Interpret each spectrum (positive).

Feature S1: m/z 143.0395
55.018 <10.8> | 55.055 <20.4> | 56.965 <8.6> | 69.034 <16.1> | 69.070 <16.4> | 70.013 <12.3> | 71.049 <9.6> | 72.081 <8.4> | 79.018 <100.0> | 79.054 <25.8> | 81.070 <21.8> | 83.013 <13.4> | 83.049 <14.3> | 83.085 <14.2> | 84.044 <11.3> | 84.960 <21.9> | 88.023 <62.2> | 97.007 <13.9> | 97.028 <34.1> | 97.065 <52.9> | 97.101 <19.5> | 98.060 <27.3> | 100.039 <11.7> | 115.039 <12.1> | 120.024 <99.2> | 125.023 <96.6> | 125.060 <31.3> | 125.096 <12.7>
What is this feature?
Fragments with one fitting formula: 98.060 C5H8NO+, 97.065 C6H9O+, 84.044 C4H6NO+, 83.049 C5H7O+, 81.070 C6H9+, 79.054 C6H7+, 71.049 C4H7O+, 69.070 C5H9+, 69.034 C4H5O+. tR 91 s.

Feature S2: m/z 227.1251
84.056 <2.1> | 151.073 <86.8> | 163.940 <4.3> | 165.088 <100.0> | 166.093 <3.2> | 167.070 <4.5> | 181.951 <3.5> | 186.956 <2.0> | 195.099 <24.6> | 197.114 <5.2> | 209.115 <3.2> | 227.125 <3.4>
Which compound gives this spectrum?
Mass differences fit CH4O to 195.099. Tentative formulas, best first: C10H20NaO4+ (60% of fragment height). tR 92 s.

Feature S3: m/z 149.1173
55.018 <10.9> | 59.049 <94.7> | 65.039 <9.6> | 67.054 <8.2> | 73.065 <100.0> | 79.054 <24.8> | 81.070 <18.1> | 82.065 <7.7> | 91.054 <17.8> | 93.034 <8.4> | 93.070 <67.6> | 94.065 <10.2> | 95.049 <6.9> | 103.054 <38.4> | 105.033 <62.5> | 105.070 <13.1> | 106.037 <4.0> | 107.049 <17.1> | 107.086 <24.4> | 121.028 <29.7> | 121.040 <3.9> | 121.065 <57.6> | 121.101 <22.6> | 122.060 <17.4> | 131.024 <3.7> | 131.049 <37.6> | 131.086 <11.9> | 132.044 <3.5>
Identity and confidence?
Ion C7H17O3+, likely [M+H]+ of C7H16O3; structure open. tR 92 s.

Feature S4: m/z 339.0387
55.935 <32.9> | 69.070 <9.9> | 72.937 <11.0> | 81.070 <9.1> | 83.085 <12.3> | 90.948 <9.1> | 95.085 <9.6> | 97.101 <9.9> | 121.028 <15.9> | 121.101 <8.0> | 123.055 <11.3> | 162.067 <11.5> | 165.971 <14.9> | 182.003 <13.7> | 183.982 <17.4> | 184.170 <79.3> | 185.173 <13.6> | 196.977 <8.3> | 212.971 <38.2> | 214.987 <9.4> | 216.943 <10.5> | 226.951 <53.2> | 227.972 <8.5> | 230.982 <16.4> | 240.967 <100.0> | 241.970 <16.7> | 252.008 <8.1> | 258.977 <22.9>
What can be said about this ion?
Probably not a sample metabolite as such: iron adduct ion, FeC13H17NO6+. tR 92 s.

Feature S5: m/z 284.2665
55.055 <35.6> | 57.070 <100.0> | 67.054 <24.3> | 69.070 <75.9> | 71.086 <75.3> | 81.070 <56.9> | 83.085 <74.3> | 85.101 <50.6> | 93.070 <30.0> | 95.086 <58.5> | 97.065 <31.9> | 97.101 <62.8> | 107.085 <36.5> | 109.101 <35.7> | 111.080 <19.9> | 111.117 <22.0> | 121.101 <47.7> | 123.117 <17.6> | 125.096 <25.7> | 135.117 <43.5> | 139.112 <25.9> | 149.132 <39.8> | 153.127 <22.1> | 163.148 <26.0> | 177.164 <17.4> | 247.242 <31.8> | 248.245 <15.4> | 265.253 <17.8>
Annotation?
Best ion formula, uncertain: C18H35O2+. What was isolated is the M+1 isotope of that ion. tR 92 s.

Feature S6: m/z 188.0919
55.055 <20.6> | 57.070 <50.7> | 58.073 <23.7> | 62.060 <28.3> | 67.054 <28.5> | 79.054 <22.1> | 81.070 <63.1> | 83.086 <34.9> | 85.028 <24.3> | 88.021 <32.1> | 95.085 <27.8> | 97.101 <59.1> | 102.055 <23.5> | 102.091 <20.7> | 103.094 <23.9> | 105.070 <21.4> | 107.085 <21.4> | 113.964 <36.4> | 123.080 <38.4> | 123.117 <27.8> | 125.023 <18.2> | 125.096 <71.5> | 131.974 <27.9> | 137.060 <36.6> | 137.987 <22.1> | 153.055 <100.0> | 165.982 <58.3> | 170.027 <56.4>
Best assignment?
Composition C8H14NO4+; not identified further. This scan alone may not settle the call. tR 93 s.

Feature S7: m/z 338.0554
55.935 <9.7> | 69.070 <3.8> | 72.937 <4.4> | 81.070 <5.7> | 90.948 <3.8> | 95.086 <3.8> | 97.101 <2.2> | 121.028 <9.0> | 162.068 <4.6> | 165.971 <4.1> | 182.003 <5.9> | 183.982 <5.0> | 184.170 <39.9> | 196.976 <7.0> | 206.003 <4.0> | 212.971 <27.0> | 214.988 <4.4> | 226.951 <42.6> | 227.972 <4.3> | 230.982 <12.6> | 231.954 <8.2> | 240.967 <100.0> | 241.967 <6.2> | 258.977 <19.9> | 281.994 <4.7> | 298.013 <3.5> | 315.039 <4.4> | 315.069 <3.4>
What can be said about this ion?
Likely inorganic or metal-containing ion. This scan alone may not settle the call. tR 94 s.

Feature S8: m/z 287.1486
69.034 <7.0> [C4H5O+] | 81.070 <2.1> | 93.070 <2.6> | 113.060 <100.0> [C6H9O2+] | 114.063 <3.4> | 118.065 <2.8> | 165.055 <14.7> | 231.102 <2.5> | 232.109 <2.8> | 245.024 <2.6> | 269.084 <3.0> | 270.077 <3.0>
Best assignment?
[M+H]+ of C14H22O6; best candidate, uncertain: C=C(C)C(=O)OCCOCCOCCOC(=O)C(=C)C. Likely class: Carboxylic acids and derivatives. tR 98 s.
Possible structures for C14H22O6 [M+H]+ (probability): C=C(C)C(=O)OCCOCCOCCOC(=O)C(=C)C, p=69% | none of these, p=31%

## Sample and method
MS platform: Q Exactive
Study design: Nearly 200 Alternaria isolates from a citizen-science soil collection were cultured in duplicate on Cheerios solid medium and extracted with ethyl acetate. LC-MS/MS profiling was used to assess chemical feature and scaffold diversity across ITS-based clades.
Run type: medium control
Method: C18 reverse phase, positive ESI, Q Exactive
Material: fungal culture extract
Extract: ethyl acetate
Time: 3 weeks
Dataset: Chemical and Genetic Fungal Diversity
